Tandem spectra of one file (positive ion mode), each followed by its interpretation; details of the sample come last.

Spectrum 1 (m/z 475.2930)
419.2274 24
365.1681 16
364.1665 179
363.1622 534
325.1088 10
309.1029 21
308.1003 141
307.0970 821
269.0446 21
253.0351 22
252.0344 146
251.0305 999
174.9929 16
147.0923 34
Best ion formula, uncertain: C26H35N8O+. Another ion of the same compound would help confirm this. Some main peaks are unassigned, so the spectrum may be mixed. Elutes at 353 s.

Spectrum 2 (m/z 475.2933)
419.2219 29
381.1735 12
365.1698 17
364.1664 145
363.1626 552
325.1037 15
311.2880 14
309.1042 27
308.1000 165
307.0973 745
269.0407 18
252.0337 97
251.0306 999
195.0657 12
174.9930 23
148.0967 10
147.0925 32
Best ion formula, uncertain: C26H35N8O+. Another ion of the same compound would help confirm this. Some main peaks are unassigned, so the spectrum may be mixed. Elutes at 343 s.

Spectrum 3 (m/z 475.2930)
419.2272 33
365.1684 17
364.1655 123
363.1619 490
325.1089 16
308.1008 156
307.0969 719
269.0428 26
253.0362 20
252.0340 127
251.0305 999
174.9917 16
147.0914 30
Best ion formula, uncertain: C26H35N8O+. Another ion of the same compound would help confirm this. Some main peaks are unassigned, so the spectrum may be mixed. Elutes at 341 s.

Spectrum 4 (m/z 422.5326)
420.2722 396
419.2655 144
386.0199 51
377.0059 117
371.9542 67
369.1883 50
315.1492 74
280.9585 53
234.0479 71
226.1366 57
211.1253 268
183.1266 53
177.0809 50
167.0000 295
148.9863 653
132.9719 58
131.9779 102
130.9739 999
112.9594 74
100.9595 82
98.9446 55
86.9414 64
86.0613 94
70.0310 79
Likely inorganic or metal-containing ion. Estimated probability 0.80. Elutes at 286 s.

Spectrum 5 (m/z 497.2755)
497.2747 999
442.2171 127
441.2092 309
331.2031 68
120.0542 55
Best ion formula, uncertain: C27H37N4O5+. This scan alone may not settle the call. Elutes at 355 s.

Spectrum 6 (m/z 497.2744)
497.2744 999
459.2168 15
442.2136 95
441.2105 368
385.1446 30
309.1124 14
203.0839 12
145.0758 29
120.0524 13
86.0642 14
Best ion formula, uncertain: C26H34N8NaO+. This scan alone may not settle the call. Elutes at 338 s.

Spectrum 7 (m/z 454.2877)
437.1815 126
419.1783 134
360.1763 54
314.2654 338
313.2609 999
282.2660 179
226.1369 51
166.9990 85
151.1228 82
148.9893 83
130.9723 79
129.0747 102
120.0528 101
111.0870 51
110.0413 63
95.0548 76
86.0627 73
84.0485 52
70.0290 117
By mass alone: 151.1228 C9H15N2+, 70.0290 C3H4NO+. Elutes at 299 s.

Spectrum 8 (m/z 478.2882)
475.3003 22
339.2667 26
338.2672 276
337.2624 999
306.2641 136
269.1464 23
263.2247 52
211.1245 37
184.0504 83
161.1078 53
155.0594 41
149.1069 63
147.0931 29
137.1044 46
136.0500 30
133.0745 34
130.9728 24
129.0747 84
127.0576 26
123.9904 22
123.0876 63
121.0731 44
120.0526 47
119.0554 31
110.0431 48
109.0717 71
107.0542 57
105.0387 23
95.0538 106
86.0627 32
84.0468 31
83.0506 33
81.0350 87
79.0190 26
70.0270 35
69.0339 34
By mass alone: 161.1078 C10H13N2+, 149.1069 C9H13N2+. Elutes at 287 s.

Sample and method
Species named by the depositors: Skin microbe isolates
Mass spectrometer: impact HD
Setting: human skin isolate
Extract: SPE HLB, 100% MeOH elution
Medium: TSB
Material: culture extract of skin isolate
Title: Human Skin Microbiome Isolates
MassIVE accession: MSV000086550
